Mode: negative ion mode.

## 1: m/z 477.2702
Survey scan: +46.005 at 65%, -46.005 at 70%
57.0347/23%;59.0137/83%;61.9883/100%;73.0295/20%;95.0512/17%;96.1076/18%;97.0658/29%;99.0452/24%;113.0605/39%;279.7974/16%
Ion formula probably C23H41O10-. Another ion of the same compound would help confirm this. It comes off at 74 s. CE 30.
Assigned peaks: 57.0347 C3H5O-; 59.0137 C2H3O2-; 73.0295 C3H5O2-; 95.0512 C6H7O-; 97.0658 C6H9O-; 99.0452 C5H7O2-; 113.0605 C6H9O2-

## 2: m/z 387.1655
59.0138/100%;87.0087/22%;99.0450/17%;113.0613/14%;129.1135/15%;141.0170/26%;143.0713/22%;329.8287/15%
Ion formula probably C18H27O9-. The spectrum may be mixed. It comes off at 74 s. CE 30.
Assigned peaks: 59.0138 C2H3O2-; 87.0087 C3H3O3-; 99.0450 C5H7O2-; 113.0613 C6H9O2-; 143.0713 C7H11O3-

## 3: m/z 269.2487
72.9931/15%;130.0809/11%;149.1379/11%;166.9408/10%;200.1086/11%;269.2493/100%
Ion formula probably C17H33O2-. A better scan would help confirm this. The spectrum may be mixed. It comes off at 75 s. CE 30.

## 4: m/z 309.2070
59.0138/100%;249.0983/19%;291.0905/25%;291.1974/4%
Ion formula probably C18H29O4-. The spectrum may be mixed. It comes off at 75 s. CE 30.
Assigned peaks: 59.0138 C2H3O2-; 291.1974 C18H27O3- (loss of H2O)

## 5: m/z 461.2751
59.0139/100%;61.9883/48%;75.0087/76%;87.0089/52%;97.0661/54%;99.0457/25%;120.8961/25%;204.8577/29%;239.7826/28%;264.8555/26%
Formula candidates: C23H41O9- (50% of fragment height). If C23H41O9-: fragment formulas: 99.0457 C5H7O2-, 97.0661 C6H9O-, 87.0089 C3H3O3-, 75.0087 C2H3O3-, 59.0139 C2H3O2-. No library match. The spectrum may be mixed. It comes off at 75 s. CE 30.

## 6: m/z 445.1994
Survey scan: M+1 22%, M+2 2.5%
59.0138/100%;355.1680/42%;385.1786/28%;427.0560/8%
Losses from the precursor: C2H4O2 to 385.1786. Formula candidates: C21H34O8P- (74% of fragment height). Top candidate: [M-H]- of C21H35O8P. If C21H34O8P-: fragment formulas: 385.1786 C19H30O6P-, 355.1680 C18H28O5P-, 59.0138 C2H3O2-. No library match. It comes off at 75 s. CE 30.

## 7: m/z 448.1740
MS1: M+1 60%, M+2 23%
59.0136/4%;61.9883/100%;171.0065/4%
No formula scored well. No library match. It comes off at 75 s. CE 30.

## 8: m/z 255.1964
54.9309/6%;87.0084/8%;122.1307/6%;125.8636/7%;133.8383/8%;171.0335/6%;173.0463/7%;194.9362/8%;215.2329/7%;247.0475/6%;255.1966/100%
Ion formula probably C15H27O3-. A better scan would help confirm this. The spectrum may be mixed. It comes off at 75 s. CE 30.

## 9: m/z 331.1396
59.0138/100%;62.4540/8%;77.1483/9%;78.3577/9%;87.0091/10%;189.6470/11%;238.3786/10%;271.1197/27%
The ion is C15H23O8-. The spectrum may be mixed. It comes off at 75 s. CE 30.
Assigned peaks: 59.0138 C2H3O2-; 87.0091 C3H3O3-; 271.1197 C13H19O6- (loss of C2H4O2)

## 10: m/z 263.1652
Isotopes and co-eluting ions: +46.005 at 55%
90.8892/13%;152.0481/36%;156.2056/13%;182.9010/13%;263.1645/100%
The ion is C16H23O3-. It comes off at 76 s. CE 30.

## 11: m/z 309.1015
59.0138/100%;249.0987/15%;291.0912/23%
Formula candidates: C12H21O7S- (82% of fragment height). Top candidate: [M-H]- of C12H22O7S. If C12H21O7S-: main product ions: 291.0912 C12H19O6S-, 249.0987 C10H17O7-, 59.0138 C2H3O2-. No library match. The spectrum may be mixed. It comes off at 76 s. CE 30.

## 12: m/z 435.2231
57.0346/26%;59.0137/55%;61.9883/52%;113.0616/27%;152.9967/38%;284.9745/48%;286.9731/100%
Ion formula probably C20H35O10-. A better scan would help confirm this. Some main peaks are unassigned, so the spectrum may be mixed. The spectrum may be mixed. It comes off at 76 s. CE 30.

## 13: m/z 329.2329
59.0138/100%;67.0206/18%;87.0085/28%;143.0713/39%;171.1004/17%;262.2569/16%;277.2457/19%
Ion formula probably C18H33O5-. The spectrum may be mixed. It comes off at 76 s. CE 30.
Assigned peaks: 59.0138 C2H3O2-; 87.0085 C3H3O3-; 143.0713 C7H11O3-

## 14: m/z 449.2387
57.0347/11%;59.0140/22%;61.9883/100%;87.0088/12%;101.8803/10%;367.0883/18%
Ion formula probably C21H37O10-. Another ion of the same compound would help confirm this. Some main peaks are unassigned, so the spectrum may be mixed. The spectrum may be mixed. It comes off at 76 s. CE 30.

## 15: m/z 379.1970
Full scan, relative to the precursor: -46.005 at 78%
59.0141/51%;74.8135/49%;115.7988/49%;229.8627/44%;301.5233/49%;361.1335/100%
Ion formula probably C17H31O9-. Another ion of the same compound would help confirm this. Some main peaks are unassigned, so the spectrum may be mixed. It comes off at 76 s. CE 30.

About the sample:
Source: Caenorhabditis elegans
Acquired on: Thermo Orbitrap ID-X Tribrid
Study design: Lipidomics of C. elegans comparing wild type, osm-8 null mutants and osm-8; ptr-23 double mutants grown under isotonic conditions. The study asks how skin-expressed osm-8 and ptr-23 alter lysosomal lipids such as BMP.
Material: whole worms (day 1 adults)
Medium: NGM plates with OP50, 51 mM NaCl
Method: negative mode lipidomics, C18
Time: day 1 adult
Genotype: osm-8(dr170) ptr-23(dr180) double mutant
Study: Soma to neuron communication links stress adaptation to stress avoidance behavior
